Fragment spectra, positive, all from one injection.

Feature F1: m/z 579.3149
289.191 / 100 (C17H25N2O2+)
263.138 / 40 (C14H19N2O3+)
576.375 / 32
577.357 / 29
290.193 / 28
176.108 / 28 (C11H14NO+)
188.146 / 26 (C10H22NS+)
317.181 / 24
169.136 / 15
120.085 / 14 (C5H14NS+)
465.249 / 14 (C26H33N4O4+)
318.188 / 13
291.191 / 12
463.229 / 10
Annotation: Ion formula probably C29H47N4O6S+. Estimated probability 0.56. It comes off at 5.4 min.
Candidates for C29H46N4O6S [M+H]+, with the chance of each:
- CC(=O)NC(CCc1ccccc1)C(=O)NC(CC(C)C)C(=O)NC(C)C(=O)NC(C=CS(C)(=O)=O)CC(C)C (22%)
- other (78%)

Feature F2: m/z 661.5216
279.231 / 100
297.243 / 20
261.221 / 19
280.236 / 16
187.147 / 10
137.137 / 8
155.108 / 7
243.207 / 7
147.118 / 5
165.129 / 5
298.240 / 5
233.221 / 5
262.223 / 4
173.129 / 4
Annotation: Fragments with one fitting formula: 155.108 C9H15O2+, 147.118 C11H15+. Formula: undetermined. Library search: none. It comes off at 6.8 min.

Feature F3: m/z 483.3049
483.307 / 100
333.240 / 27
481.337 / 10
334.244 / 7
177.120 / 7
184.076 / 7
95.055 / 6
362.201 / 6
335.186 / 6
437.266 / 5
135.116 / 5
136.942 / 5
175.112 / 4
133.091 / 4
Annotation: Ion formula probably C28H44NaO5+. This ion alone may not settle the call. It comes off at 6.6 min.

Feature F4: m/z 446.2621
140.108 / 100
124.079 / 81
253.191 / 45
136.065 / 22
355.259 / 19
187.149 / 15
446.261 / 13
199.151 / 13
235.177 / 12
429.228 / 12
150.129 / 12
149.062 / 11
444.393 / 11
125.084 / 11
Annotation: Fragments with one fitting formula: 150.129 C10H16N+, 140.108 C8H14NO+. Formula: undetermined. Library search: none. It comes off at 5.1 min.

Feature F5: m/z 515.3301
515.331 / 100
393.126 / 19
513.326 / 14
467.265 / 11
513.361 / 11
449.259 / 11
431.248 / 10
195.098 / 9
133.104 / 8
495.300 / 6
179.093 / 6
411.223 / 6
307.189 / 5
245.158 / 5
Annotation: Formula: undetermined. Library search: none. It comes off at 5.5 min.

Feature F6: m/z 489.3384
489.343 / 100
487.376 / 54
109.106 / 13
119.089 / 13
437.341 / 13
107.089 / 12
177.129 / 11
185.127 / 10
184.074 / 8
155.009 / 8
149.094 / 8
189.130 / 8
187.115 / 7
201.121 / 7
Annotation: Ion formula probably C24H50NaO8+. This ion alone may not settle the call. It comes off at 6.7 min.

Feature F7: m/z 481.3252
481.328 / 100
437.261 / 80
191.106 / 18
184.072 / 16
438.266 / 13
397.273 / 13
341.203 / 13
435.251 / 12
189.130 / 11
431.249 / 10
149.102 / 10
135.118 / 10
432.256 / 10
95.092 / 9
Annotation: Fragments with one fitting formula: 135.118 C10H15+. Formula: undetermined. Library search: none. It comes off at 6.2 min.

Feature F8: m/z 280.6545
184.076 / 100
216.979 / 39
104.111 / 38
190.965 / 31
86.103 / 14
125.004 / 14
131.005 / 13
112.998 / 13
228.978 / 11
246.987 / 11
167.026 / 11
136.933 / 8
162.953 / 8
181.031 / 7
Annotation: Reads as inorganic or metal-containing ion. This scan alone may not settle the call. Estimated probability 0.72. It comes off at 6.7 min.

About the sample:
Source: Mus musculus
Instrument: maXis 4G
Preparation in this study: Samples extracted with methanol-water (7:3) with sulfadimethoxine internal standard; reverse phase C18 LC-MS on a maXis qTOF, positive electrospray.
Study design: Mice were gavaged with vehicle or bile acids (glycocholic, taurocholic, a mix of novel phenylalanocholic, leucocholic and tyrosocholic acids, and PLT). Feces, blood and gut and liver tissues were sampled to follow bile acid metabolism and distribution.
Material: feces
Extract: methanol-water (7:3)
Time: time point 2
Treatment: glycocholic acid gavage
Study: Bile acids gavage experiment
Tags: bile acids, mice
